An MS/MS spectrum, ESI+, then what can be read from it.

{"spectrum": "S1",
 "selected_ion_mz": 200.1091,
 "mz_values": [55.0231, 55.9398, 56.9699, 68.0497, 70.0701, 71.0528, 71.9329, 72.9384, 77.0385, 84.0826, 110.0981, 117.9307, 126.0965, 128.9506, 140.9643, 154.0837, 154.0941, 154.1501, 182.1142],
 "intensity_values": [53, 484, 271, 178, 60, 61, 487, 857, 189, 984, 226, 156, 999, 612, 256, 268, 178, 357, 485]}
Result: Best ion formula, uncertain: C10H18NOS+. Some main peaks are unassigned, so the spectrum may be mixed. RT 22.2 min.

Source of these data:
Source given for the study: vinegar
Acquired on: Agilent 5977B,  TripleTOF5600
Sample metadata: material: commercial vinegar
Dataset: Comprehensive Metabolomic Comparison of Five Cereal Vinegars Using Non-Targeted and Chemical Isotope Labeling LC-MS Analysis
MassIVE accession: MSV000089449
